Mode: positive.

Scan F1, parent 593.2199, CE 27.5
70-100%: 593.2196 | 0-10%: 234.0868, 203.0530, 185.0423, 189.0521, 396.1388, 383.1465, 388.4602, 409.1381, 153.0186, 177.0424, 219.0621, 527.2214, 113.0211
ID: Tentative composition C27H38NaO13+. (p = 0.81).
Possible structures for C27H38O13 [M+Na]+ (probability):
- Rourinoside, COc1cc(C(OC2OC(CO)C(O)C(O)C2O)C(CO)Oc2c(OC)cc(CCCO)cc2OC)ccc1O: 0.17
- COc1cc(C(O)C(CO)Oc2c(OC)cc(CCCO)cc2OC)ccc1OC1OC(CO)C(O)C(O)C1O: 0.05
- other: 0.78
Peak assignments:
- m/z 113.0211 C3H6NaO3+
- m/z 153.0186 C7H5O4+
- m/z 185.0423 C6H10NaO5+
- m/z 189.0521 C9H10NaO3+
- m/z 203.0530 C6H12NaO6+
- m/z 219.0621 C10H12NaO4+
- m/z 234.0868 C11H15NaO4+•
- m/z 383.1465 C20H24NaO6+
- m/z 396.1388 C17H25NaO9+•
- m/z 593.2196 C27H38NaO13+ (precursor)

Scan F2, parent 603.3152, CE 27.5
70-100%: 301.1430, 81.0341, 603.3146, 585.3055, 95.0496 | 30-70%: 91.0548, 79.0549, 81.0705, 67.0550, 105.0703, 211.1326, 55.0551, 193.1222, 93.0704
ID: Tentative composition C33H47O10+. (p = 0.81).
Peak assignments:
- m/z 55.0551 C4H7+
- m/z 67.0550 C5H7+
- m/z 79.0549 C6H7+
- m/z 81.0341 C5H5O+
- m/z 81.0705 C6H9+
- m/z 91.0548 C7H7+
- m/z 93.0704 C7H9+
- m/z 95.0496 C6H7O+
- m/z 105.0703 C8H9+
- m/z 193.1222 C12H17O2+
- m/z 211.1326 C12H19O3+
- m/z 301.1430 C18H21O4+
- m/z 585.3055 C33H45O9+ (loss of H2O)
- m/z 603.3146 C33H47O10+ (precursor)

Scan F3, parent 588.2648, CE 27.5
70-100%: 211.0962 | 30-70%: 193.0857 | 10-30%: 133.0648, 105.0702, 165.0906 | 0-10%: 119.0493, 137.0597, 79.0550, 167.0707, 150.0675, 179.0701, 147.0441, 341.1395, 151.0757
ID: [M+NH4]+ of C27H38O13; a weak lead is COc1cc(C(O)C(CO)Oc2c(OC)cc(CCCO)cc2OC)ccc1OC1OC(CO)C(O)C(O)C1O or something close to it. (p = 0.52).
Peak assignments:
- m/z 79.0550 C6H7+
- m/z 105.0702 C8H9+
- m/z 119.0493 C8H7O+
- m/z 133.0648 C9H9O+
- m/z 137.0597 C8H9O2+
- m/z 147.0441 C9H7O2+
- m/z 165.0906 C10H13O2+
- m/z 167.0707 C9H11O3+
- m/z 179.0701 C10H11O3+
- m/z 193.0857 C11H13O3+
- m/z 211.0962 C11H15O4+

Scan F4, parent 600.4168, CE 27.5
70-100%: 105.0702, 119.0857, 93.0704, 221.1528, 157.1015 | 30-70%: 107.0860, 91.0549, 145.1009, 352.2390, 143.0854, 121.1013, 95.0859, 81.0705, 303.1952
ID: Small ions: 157.1015 C12H13+, 145.1009 C11H13+, 143.0854 C11H11+, 121.1013 C9H13+, 119.0857 C9H11+, 107.0860 C8H11+, 105.0702 C8H9+, 95.0859 C7H11+, 93.0704 C7H9+, 91.0549 C7H7+, 81.0705 C6H9+. Possible markers: 91.0549 (benzyl or tropylium).

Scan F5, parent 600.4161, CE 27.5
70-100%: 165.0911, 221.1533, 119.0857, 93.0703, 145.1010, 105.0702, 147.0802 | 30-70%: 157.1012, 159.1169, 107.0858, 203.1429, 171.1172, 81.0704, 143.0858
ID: Small ions: 171.1172 C13H15+, 159.1169 C12H15+, 157.1012 C12H13+, 145.1010 C11H13+, 143.0858 C11H11+, 119.0857 C9H11+, 107.0858 C8H11+, 105.0702 C8H9+, 93.0703 C7H9+, 81.0704 C6H9+.

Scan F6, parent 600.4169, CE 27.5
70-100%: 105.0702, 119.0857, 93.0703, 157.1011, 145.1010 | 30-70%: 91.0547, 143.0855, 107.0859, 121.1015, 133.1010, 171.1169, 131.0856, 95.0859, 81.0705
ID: Small ions: 171.1169 C13H15+, 157.1011 C12H13+, 145.1010 C11H13+, 143.0855 C11H11+, 133.1010 C10H13+, 131.0856 C10H11+, 121.1015 C9H13+, 119.0857 C9H11+, 107.0859 C8H11+, 105.0702 C8H9+, 95.0859 C7H11+, 93.0703 C7H9+, 91.0547 C7H7+, 81.0705 C6H9+. Possible markers: 91.0547 (benzyl or tropylium).

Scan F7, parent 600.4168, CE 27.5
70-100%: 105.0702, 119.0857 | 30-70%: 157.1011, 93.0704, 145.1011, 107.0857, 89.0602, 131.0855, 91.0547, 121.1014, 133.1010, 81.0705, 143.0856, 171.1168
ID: Small ions: 171.1168 C13H15+, 157.1011 C12H13+, 145.1011 C11H13+, 143.0856 C11H11+, 133.1010 C10H13+, 131.0855 C10H11+, 121.1014 C9H13+, 119.0857 C9H11+, 107.0857 C8H11+, 105.0702 C8H9+, 93.0704 C7H9+, 91.0547 C7H7+, 89.0602 C4H9O2+, 81.0705 C6H9+. Possible markers: 91.0547 (benzyl or tropylium), 89.0602 (polyethylene glycol unit).

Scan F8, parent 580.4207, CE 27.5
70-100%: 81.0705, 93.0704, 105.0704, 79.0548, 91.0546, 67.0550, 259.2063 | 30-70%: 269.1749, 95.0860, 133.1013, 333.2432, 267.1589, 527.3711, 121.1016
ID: Tentative composition C33H58NO7+.
Peak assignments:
- m/z 67.0550 C5H7+
- m/z 79.0548 C6H7+
- m/z 81.0705 C6H9+
- m/z 91.0546 C7H7+
- m/z 93.0704 C7H9+
- m/z 95.0860 C7H11+
- m/z 105.0704 C8H9+
- m/z 121.1016 C9H13+
- m/z 133.1013 C10H13+
- m/z 259.2063 C18H27O+
- m/z 267.1589 C15H23O4+
- m/z 269.1749 C15H25O4+
- m/z 333.2432 C21H33O3+

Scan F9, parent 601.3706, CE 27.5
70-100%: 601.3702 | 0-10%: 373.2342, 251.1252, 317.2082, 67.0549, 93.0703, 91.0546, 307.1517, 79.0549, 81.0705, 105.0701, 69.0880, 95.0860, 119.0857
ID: Tentative composition C33H54NaO8+.
Peak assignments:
- m/z 67.0549 C5H7+
- m/z 79.0549 C6H7+
- m/z 81.0705 C6H9+
- m/z 91.0546 C7H7+
- m/z 93.0703 C7H9+
- m/z 95.0860 C7H11+
- m/z 105.0701 C8H9+
- m/z 119.0857 C9H11+
- m/z 251.1252 C12H20NaO4+
- m/z 307.1517 C15H24NaO5+
- m/z 317.2082 C18H30NaO3+
- m/z 373.2342 C21H34NaO4+
- m/z 601.3702 C33H54NaO8+ (precursor)

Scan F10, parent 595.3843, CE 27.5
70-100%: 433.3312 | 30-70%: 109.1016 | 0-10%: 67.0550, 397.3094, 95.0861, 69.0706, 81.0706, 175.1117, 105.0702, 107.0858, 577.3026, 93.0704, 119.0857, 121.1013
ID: Likely formula C33H54O9 ([M+H]+, ion C33H55O9+). (p = 0.81).
Peak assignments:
- m/z 67.0550 C5H7+
- m/z 69.0706 C5H9+
- m/z 81.0706 C6H9+
- m/z 93.0704 C7H9+
- m/z 95.0861 C7H11+
- m/z 105.0702 C8H9+
- m/z 107.0858 C8H11+
- m/z 109.1016 C8H13+
- m/z 119.0857 C9H11+
- m/z 121.1013 C9H13+
- m/z 175.1117 C12H15O+
- m/z 397.3094 C27H41O2+
- m/z 433.3312 C27H45O4+

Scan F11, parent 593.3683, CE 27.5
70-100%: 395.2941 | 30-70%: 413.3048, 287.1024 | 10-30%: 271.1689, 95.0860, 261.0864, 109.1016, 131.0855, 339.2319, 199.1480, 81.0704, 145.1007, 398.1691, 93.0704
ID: Likely formula C33H52O9 ([M+H]+, ion C33H53O9+). (p = 0.84).
Peak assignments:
- m/z 81.0704 C6H9+
- m/z 93.0704 C7H9+
- m/z 95.0860 C7H11+
- m/z 109.1016 C8H13+
- m/z 131.0855 C10H11+
- m/z 145.1007 C11H13+
- m/z 199.1480 C15H19+
- m/z 271.1689 C18H23O2+
- m/z 339.2319 C23H31O2+
- m/z 395.2941 C27H39O2+
- m/z 413.3048 C27H41O3+

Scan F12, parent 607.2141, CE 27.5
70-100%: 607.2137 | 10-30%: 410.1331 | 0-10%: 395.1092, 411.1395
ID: Likely formula C31H36O11 ([M+Na]+, ion C31H36NaO11+). Class: Furanoid lignans. (p = 0.96).
Possible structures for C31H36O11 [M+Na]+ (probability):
- buddlenol B, COc1cc(C(O)C(CO)Oc2c(OC)cc(C3Oc4c(OC)cc(C=CCO)cc4C3CO)cc2OC)ccc1O: 0.25
- Hedyotol C, COc1cc(C(O)C(CO)Oc2c(OC)cc(C3OCC4C(c5ccc(O)c(OC)c5)OCC34)cc2OC)ccc1O: 0.23
- other: 0.52
Peak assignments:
- m/z 395.1092 C20H20NaO7+
- m/z 410.1331 C21H23NaO7+•
- m/z 607.2137 C31H36NaO11+ (precursor)

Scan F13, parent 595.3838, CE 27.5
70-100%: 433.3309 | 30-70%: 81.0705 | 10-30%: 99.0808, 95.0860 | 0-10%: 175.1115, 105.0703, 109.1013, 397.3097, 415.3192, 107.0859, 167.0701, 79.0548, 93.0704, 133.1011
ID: Likely formula C33H54O9 ([M+H]+, ion C33H55O9+). (p = 0.83).
Peak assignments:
- m/z 79.0548 C6H7+
- m/z 81.0705 C6H9+
- m/z 93.0704 C7H9+
- m/z 95.0860 C7H11+
- m/z 99.0808 C6H11O+
- m/z 105.0703 C8H9+
- m/z 107.0859 C8H11+
- m/z 109.1013 C8H13+
- m/z 133.1011 C10H13+
- m/z 167.0701 C9H11O3+
- m/z 175.1115 C12H15O+
- m/z 397.3097 C27H41O2+
- m/z 433.3309 C27H45O4+

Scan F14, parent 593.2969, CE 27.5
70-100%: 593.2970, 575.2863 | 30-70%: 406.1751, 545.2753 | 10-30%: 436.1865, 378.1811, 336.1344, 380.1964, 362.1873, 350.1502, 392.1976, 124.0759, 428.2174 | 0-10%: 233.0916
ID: Precursor loses H2O to 575.2863. Small ions: 124.0759 C7H10NO+. Ranked ion formulas (unconfirmed): C32H41N4O7+ (score 0.33, explains 97%).

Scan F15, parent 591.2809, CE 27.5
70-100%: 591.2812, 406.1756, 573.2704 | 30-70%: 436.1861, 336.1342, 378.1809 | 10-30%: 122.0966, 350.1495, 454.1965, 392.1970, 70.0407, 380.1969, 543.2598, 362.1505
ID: Precursor loses H2O to 573.2704. Small ions: 122.0966 C8H12N+. Ranked ion formulas (unconfirmed): C32H39N4O7+ (score 0.28, explains 100%).

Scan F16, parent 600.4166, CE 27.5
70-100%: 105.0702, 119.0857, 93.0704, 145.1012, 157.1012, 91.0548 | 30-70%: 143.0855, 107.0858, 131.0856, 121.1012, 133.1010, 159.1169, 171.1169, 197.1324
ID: Small ions: 171.1169 C13H15+, 159.1169 C12H15+, 157.1012 C12H13+, 145.1012 C11H13+, 143.0855 C11H11+, 133.1010 C10H13+, 131.0856 C10H11+, 121.1012 C9H13+, 119.0857 C9H11+, 107.0858 C8H11+, 105.0702 C8H9+, 93.0704 C7H9+, 91.0548 C7H7+. Possible markers: 91.0548 (benzyl or tropylium). Ranked ion formulas (unconfirmed): C36H59NO4P+ (score 0.12, explains 100%).

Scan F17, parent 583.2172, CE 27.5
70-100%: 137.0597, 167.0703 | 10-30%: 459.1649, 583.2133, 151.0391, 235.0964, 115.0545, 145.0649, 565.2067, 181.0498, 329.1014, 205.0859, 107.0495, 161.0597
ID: Likely formula C31H34O11 ([M+H]+, ion C31H35O11+). (p = 0.87).
Peak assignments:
- m/z 107.0495 C7H7O+
- m/z 115.0545 C9H7+
- m/z 137.0597 C8H9O2+
- m/z 145.0649 C10H9O+
- m/z 151.0391 C8H7O3+
- m/z 161.0597 C10H9O2+
- m/z 167.0703 C9H11O3+
- m/z 181.0498 C9H9O4+
- m/z 205.0859 C12H13O3+
- m/z 235.0964 C13H15O4+
- m/z 329.1014 C18H17O6+
- m/z 459.1649 C24H27O9+
- m/z 565.2067 C31H33O10+ (loss of H2O)
- m/z 583.2133 C31H35O11+ (precursor)

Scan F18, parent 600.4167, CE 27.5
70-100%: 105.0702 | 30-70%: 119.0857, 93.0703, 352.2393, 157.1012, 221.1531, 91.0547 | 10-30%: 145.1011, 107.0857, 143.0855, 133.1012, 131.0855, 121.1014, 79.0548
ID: Small ions: 157.1012 C12H13+, 145.1011 C11H13+, 143.0855 C11H11+, 133.1012 C10H13+, 131.0855 C10H11+, 121.1014 C9H13+, 119.0857 C9H11+, 107.0857 C8H11+, 105.0702 C8H9+, 93.0703 C7H9+, 91.0547 C7H7+, 79.0548 C6H7+. Possible markers: 91.0547 (benzyl or tropylium). Ranked ion formulas (unconfirmed): C36H59NO4P+ (score 0.15, explains 100%).

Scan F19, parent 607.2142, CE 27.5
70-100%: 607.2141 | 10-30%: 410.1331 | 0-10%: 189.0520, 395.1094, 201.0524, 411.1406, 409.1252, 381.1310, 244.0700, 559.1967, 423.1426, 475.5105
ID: Likely formula C31H36O11 ([M+Na]+, ion C31H36NaO11+). (p = 0.88).
Possible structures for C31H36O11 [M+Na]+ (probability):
- buddlenol B, COc1cc(C(O)C(CO)Oc2c(OC)cc(C3Oc4c(OC)cc(C=CCO)cc4C3CO)cc2OC)ccc1O: 0.25
- Hedyotol C, COc1cc(C(O)C(CO)Oc2c(OC)cc(C3OCC4C(c5ccc(O)c(OC)c5)OCC34)cc2OC)ccc1O: 0.23
- other: 0.52
Peak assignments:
- m/z 189.0520 C9H10NaO3+
- m/z 201.0524 C10H10NaO3+
- m/z 381.1310 C20H22NaO6+
- m/z 395.1094 C20H20NaO7+
- m/z 409.1252 C21H22NaO7+
- m/z 410.1331 C21H23NaO7+•
- m/z 411.1406 C21H24NaO7+
- m/z 559.1967 C30H32NaO9+ (loss of CH4O2)
- m/z 607.2141 C31H36NaO11+ (precursor)

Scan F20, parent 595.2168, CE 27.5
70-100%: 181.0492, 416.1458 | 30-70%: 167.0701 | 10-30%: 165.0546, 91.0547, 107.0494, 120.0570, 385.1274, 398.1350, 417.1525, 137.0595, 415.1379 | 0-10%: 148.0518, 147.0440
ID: Small ions: 107.0494 C7H7O+, 91.0547 C7H7+. Possible markers: 91.0547 (benzyl or tropylium).

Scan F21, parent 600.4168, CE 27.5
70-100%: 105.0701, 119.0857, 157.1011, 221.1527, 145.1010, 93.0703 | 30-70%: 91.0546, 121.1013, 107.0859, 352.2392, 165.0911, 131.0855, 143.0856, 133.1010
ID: Small ions: 157.1011 C12H13+, 145.1010 C11H13+, 143.0856 C11H11+, 133.1010 C10H13+, 131.0855 C10H11+, 121.1013 C9H13+, 119.0857 C9H11+, 107.0859 C8H11+, 105.0701 C8H9+, 93.0703 C7H9+, 91.0546 C7H7+. Possible markers: 91.0546 (benzyl or tropylium).

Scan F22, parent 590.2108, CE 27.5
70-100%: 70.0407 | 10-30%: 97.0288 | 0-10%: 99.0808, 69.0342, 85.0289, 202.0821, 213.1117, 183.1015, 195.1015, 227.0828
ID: Small ions: 99.0808 C6H11O+, 97.0288 C5H5O2+, 85.0289 C4H5O2+, 69.0342 C4H5O+. Ranked ion formulas (unconfirmed): C29H33N3NaO9+ (score 0.09, explains 94%).

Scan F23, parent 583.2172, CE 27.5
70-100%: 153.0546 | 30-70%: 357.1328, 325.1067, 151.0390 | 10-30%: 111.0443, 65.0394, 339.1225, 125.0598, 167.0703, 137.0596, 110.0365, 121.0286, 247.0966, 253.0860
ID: Tentative composition C31H35O11+. (p = 0.81).
Peak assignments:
- m/z 65.0394 C5H5+
- m/z 110.0365 C6H6O2+•
- m/z 111.0443 C6H7O2+
- m/z 121.0286 C7H5O2+
- m/z 125.0598 C7H9O2+
- m/z 137.0596 C8H9O2+
- m/z 151.0390 C8H7O3+
- m/z 153.0546 C8H9O3+
- m/z 167.0703 C9H11O3+
- m/z 247.0966 C14H15O4+
- m/z 253.0860 C16H13O3+
- m/z 325.1067 C19H17O5+
- m/z 339.1225 C20H19O5+
- m/z 357.1328 C20H21O6+

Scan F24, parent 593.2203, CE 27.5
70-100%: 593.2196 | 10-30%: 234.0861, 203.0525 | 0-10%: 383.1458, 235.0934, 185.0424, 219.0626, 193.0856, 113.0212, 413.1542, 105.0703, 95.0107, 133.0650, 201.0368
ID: [M+Na]+ of C27H38O13; a weak lead is Rourinoside, COc1cc(C(OC2OC(CO)C(O)C(O)C2O)C(CO)Oc2c(OC)cc(CCCO)cc2OC)ccc1O or something close to it. Class: Lignan glycosides. (p = 0.53).
Possible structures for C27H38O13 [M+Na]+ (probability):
- Rourinoside, COc1cc(C(OC2OC(CO)C(O)C(O)C2O)C(CO)Oc2c(OC)cc(CCCO)cc2OC)ccc1O: 0.53
- other: 0.47
Peak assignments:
- m/z 95.0107 C3H4NaO2+
- m/z 105.0703 C8H9+
- m/z 113.0212 C3H6NaO3+
- m/z 133.0650 C9H9O+
- m/z 185.0424 C6H10NaO5+
- m/z 193.0856 C11H13O3+
- m/z 201.0368 C6H10NaO6+
- m/z 203.0525 C6H12NaO6+
- m/z 219.0626 C10H12NaO4+
- m/z 234.0861 C11H15NaO4+•
- m/z 235.0934 C11H16NaO4+
- m/z 383.1458 C20H24NaO6+
- m/z 593.2196 C27H38NaO13+ (precursor)

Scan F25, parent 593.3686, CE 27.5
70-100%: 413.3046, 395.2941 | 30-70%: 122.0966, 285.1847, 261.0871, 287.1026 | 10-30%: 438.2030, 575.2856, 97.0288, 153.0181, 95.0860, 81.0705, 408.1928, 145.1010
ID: Tentative composition C33H53O9+. Class: Steroids and steroid derivatives. (p = 0.89).
Possible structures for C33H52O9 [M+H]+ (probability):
- floribundasaponin A, CC1CCC2(OC1)OC1CC3C4CC=C5CC(OC6OC(CO)C(O)C(O)C6O)CCC5(C)C4CCC3(C)C1(O)C2C: 0.14
- C=C1CCC2(OC1)OC1CC3C4CCC5CC(OC6OC(CO)C(O)C(O)C6O)CC(O)C5(C)C4CCC3(C)C1C2C: 0.04
- other: 0.82
Peak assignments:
- m/z 81.0705 C6H9+
- m/z 95.0860 C7H11+
- m/z 97.0288 C5H5O2+
- m/z 145.1010 C11H13+
- m/z 153.0181 C7H5O4+
- m/z 285.1847 C19H25O2+
- m/z 395.2941 C27H39O2+
- m/z 413.3046 C27H41O3+

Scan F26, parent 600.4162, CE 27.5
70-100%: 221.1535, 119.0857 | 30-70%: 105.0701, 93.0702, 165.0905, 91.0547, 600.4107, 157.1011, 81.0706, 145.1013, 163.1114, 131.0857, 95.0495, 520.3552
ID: Small ions: 157.1011 C12H13+, 145.1013 C11H13+, 131.0857 C10H11+, 119.0857 C9H11+, 105.0701 C8H9+, 95.0495 C6H7O+, 93.0702 C7H9+, 91.0547 C7H7+, 81.0706 C6H9+. Possible markers: 91.0547 (benzyl or tropylium).

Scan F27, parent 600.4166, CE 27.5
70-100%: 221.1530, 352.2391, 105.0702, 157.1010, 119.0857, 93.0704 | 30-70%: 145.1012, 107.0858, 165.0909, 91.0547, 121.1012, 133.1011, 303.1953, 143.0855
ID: Small ions: 157.1010 C12H13+, 145.1012 C11H13+, 143.0855 C11H11+, 133.1011 C10H13+, 121.1012 C9H13+, 119.0857 C9H11+, 107.0858 C8H11+, 105.0702 C8H9+, 93.0704 C7H9+, 91.0547 C7H7+. Possible markers: 91.0547 (benzyl or tropylium).

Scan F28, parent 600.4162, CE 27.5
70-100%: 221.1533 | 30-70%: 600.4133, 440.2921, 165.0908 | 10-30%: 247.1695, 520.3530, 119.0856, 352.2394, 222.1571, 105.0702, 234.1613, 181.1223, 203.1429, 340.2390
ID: Small ions: 119.0856 C9H11+, 105.0702 C8H9+.

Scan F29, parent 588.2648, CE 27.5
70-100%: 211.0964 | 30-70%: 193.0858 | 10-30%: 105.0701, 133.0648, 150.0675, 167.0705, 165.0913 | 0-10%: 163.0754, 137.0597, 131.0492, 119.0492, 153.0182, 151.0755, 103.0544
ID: [M+NH4]+ of C27H38O13; a weak lead is COc1cc(C(O)C(CO)Oc2c(OC)cc(CCCO)cc2OC)ccc1OC1OC(CO)C(O)C(O)C1O or something close to it. Class: Lignan glycosides. (p = 0.52).
Peak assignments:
- m/z 103.0544 C8H7+
- m/z 105.0701 C8H9+
- m/z 119.0492 C8H7O+
- m/z 131.0492 C9H7O+
- m/z 133.0648 C9H9O+
- m/z 137.0597 C8H9O2+
- m/z 150.0675 C9H10O2+•
- m/z 151.0755 C9H11O2+
- m/z 153.0182 C7H5O4+
- m/z 163.0754 C10H11O2+
- m/z 165.0913 C10H13O2+
- m/z 167.0705 C9H11O3+
- m/z 193.0858 C11H13O3+
- m/z 211.0964 C11H15O4+

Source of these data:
Source given for the study: Stachyurus yunnanensis
Acquired on: Q Exactive
Project: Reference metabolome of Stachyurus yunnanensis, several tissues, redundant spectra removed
